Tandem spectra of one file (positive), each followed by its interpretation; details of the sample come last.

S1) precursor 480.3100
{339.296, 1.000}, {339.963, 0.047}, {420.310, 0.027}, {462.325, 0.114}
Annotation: Ion formula C23H47NO7P+; adduct and structure open. This scan alone may not settle the call. Observed at 18.2 min.

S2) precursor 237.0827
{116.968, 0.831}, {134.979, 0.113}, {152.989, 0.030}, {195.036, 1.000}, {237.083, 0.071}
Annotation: Reads as calcium adduct ion (CaC8H21O3S+). Observed at 17.9 min.

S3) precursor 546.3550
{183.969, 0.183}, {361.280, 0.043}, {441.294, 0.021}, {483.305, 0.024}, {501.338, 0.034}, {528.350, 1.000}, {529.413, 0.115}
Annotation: Ion formula C28H53NO7P+; adduct and structure open. This scan alone may not settle the call. Observed at 18.5 min.

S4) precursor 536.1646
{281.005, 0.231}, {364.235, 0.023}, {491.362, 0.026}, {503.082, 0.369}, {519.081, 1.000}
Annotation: Likely siloxane background ion. This scan alone may not settle the call. Observed at 18.5 min.

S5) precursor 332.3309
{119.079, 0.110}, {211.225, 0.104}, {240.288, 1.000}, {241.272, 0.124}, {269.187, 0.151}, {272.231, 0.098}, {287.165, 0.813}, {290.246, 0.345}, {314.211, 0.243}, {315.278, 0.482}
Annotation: Ion formula probably C23H42N+. This scan alone may not settle the call. Much of the strong signal is not assigned to this ion. Observed at 18.0 min.

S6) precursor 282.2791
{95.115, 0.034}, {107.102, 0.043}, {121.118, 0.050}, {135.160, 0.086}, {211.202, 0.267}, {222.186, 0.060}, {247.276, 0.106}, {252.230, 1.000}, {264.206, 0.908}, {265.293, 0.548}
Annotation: Ion formula probably C18H36NO+. Much of the strong signal is not assigned to this ion. Observed at 18.3 min.

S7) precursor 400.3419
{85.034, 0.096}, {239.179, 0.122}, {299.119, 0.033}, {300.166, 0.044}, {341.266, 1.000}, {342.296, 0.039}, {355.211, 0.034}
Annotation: Ion formula probably C23H46NO4+. Observed at 18.7 min.

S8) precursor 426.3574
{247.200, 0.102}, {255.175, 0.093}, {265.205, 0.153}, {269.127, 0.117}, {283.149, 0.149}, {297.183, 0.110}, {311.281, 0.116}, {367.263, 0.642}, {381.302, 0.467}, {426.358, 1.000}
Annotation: Ion formula C25H48NO4+; adduct and structure open. This scan alone may not settle the call. Observed at 18.7 min.

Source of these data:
Organism or sample type: Mus musculus
Acquired on: LTQ Orbitrap Velos
Study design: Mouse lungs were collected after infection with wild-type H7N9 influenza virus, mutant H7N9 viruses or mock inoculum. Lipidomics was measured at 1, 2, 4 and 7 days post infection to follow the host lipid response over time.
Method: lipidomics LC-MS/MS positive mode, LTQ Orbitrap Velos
Material: lung
Time: 7 days
Data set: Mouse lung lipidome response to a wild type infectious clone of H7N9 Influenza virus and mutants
Tags: omics, lipidomics, H7N9
